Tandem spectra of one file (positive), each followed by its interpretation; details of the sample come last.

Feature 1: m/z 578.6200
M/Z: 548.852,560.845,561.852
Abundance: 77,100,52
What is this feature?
Tentative composition C39H80NO+. A better scan would help confirm this. tR 71.9 min.

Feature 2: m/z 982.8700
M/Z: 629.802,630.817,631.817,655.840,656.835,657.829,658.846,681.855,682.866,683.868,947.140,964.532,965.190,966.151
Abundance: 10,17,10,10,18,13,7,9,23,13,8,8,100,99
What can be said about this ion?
Tentative composition C63H114NO6+. What was isolated is the M+2 isotope of that ion. tR 72.0 min.

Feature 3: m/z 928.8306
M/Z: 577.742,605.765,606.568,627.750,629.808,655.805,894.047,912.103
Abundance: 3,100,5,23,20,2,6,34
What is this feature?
Tentative composition C59H110NO6+. A better scan would help confirm this. tR 72.0 min.

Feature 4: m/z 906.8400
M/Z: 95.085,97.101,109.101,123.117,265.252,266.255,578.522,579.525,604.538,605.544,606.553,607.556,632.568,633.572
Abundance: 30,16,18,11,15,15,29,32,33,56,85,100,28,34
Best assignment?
Tentative composition C57H110NO6+. What was isolated is the M+2 isotope of that ion. tR 72.0 min.

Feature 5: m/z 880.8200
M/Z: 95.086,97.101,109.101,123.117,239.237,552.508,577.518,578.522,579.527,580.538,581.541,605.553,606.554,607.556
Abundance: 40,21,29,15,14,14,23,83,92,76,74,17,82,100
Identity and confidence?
By mass alone: 123.117 C9H15+, 109.101 C8H13+, 97.101 C7H13+, 95.086 C7H11+. tR 72.0 min.

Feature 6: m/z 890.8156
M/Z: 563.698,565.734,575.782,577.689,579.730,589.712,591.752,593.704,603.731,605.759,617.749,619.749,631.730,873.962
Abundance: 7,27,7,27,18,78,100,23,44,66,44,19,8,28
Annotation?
Tentative composition C56H108NO6+. tR 72.1 min.

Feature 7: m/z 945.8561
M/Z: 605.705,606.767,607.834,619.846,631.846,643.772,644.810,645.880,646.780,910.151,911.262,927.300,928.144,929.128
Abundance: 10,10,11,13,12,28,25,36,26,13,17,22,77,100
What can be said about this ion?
Tentative composition C59H113N2O6+. This ion alone may not settle the call. Much of the strong signal is not assigned to this ion. tR 72.1 min.

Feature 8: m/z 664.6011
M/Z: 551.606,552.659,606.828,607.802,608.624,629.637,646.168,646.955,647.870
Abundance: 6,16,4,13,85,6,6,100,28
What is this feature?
Likely inorganic or metal-containing ion. A better scan would help confirm this. tR 72.1 min.

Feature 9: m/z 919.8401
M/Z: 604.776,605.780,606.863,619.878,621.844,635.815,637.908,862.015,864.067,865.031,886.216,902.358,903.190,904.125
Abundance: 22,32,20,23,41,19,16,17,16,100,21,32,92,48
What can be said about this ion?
Tentative composition C57H111N2O6+. This ion alone may not settle the call. tR 72.1 min.

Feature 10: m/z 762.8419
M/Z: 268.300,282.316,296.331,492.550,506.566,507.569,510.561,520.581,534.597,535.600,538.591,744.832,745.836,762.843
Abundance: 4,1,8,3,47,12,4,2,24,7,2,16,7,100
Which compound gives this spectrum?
[M]+ of C52H108NO; a weak lead is hexadecyl-hydroxy-dioctadecylazanium, CCCCCCCCCCCCCCCCCC[N+](O)(CCCCCCCCCCCCCCCC)CCCCCCCCCCCCCCCCCC or something close to it. tR 72.1 min.
Structure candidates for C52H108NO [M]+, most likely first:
- 0.68 hexadecyl-hydroxy-dioctadecylazanium, CCCCCCCCCCCCCCCCCC[N+](O)(CCCCCCCCCCCCCCCC)CCCCCCCCCCCCCCCCCC
- 0.32 other
Annotated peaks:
- 268.300 C18H38N+
- 296.331 C20H42N+
- 492.550 C34H70N+
- 506.566 C35H72N+
- 510.561 C34H72NO+
- 534.597 C37H76N+
- 538.591 C36H76NO+
- 744.832 C52H106N+ (loss of H2O)
- 762.843 C52H108NO+ (precursor)

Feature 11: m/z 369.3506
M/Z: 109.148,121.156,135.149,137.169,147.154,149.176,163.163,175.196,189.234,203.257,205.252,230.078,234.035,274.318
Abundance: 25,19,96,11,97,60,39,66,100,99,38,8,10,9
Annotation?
Ion formula C27H45+; adduct and structure open. A better scan would help confirm this. Much of the strong signal is not assigned to this ion. tR 72.2 min.

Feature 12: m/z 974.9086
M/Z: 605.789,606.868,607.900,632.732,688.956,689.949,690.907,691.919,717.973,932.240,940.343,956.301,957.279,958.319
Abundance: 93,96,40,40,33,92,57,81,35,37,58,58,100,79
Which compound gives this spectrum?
Tentative composition C62H120NO6+. tR 72.2 min.

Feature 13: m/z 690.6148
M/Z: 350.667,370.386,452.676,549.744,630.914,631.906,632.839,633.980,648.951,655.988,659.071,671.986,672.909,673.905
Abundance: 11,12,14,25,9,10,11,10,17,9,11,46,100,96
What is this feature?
Likely inorganic or metal-containing ion. tR 72.3 min.

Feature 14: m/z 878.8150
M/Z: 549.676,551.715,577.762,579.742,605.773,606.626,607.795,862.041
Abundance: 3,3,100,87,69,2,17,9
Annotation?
Tentative composition C55H108NO6+. tR 72.4 min.

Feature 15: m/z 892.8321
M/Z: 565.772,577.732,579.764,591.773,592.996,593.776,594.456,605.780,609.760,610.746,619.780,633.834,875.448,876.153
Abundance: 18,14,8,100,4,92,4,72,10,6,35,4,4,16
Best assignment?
Ion formula C56H110NO6+; adduct and structure open. A better scan would help confirm this. tR 72.4 min.

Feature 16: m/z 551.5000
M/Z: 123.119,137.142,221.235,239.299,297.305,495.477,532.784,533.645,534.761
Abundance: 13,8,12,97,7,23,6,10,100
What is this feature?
Ion formula C35H67O4+; adduct and structure open. A better scan would help confirm this. tR 72.4 min.

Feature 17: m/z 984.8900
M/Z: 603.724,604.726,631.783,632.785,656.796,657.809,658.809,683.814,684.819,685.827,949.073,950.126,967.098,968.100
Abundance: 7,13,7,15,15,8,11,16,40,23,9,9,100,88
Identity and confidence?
Tentative composition C63H118NO6+. Much of the strong signal is not assigned to this ion. tR 72.4 min.

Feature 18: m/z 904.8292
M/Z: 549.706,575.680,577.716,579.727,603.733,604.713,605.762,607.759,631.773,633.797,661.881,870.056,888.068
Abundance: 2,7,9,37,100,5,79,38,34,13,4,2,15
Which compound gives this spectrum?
Ion formula C57H110NO6+; adduct and structure open. A better scan would help confirm this. tR 72.5 min.

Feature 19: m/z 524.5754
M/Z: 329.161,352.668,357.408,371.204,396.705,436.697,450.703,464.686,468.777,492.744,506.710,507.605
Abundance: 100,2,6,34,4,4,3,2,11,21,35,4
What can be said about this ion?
Ion formula C35H74NO+; adduct and structure open. A better scan would help confirm this. tR 72.5 min.

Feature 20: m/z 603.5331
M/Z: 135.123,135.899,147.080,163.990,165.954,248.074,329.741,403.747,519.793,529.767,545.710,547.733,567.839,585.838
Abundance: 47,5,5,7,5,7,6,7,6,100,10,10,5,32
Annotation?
Ion formula C39H71O4+; adduct and structure open. A better scan would help confirm this. tR 72.5 min.

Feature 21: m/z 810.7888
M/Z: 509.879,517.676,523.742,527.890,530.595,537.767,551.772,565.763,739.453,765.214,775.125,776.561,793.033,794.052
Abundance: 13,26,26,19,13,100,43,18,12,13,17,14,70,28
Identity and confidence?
Tentative composition C51H104NO5+. A better scan would help confirm this. tR 72.6 min.

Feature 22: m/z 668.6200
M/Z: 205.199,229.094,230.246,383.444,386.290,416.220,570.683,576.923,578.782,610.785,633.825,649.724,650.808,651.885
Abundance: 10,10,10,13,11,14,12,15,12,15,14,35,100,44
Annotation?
Tentative composition C41H82NO5+. A better scan would help confirm this. tR 72.6 min.

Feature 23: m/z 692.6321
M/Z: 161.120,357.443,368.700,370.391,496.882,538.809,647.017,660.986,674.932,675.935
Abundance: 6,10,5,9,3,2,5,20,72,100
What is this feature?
Ion formula C47H82NO2+; adduct and structure open. A better scan would help confirm this. tR 72.6 min.

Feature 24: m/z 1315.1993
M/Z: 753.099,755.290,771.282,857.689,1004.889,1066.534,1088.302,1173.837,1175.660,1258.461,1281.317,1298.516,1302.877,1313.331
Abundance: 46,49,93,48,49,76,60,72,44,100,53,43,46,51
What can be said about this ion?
Tentative composition C90H156NO4+. This ion alone may not settle the call. Much of the strong signal is not assigned to this ion. tR 72.6 min.

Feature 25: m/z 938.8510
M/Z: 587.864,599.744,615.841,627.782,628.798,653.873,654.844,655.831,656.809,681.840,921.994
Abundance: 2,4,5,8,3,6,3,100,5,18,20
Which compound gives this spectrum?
Tentative composition C61H112NO5+. A better scan would help confirm this. tR 72.7 min.

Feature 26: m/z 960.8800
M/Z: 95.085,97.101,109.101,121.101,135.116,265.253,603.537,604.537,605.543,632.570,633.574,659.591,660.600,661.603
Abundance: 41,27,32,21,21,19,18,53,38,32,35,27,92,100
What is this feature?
Tentative composition C61H116NO6+. What was isolated is the M+2 isotope of that ion. tR 72.7 min.

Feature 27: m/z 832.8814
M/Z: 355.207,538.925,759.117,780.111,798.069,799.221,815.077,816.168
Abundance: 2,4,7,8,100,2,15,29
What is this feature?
Tentative composition C56H114NO2+. A better scan would help confirm this. Much of the strong signal is not assigned to this ion. tR 72.8 min.

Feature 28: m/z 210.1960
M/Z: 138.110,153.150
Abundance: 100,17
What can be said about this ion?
Ion formula C12H24N3+; adduct and structure open. A better scan would help confirm this. Much of the strong signal is not assigned to this ion. tR 72.8 min.

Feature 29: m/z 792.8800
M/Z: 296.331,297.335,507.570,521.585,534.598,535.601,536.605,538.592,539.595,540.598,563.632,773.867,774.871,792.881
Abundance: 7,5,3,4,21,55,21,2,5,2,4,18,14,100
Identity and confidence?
Tentative composition C54H112NO+. What was isolated is the M+2 isotope of that ion. tR 72.8 min.

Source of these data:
Organism: Homo sapiens
MS platform: LTQ Orbitrap Velos
Method: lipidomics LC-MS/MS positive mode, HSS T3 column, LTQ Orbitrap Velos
Time: 0 h
Material: primary human airway epithelial cells
Treatment: icMERS-CoV infection
Data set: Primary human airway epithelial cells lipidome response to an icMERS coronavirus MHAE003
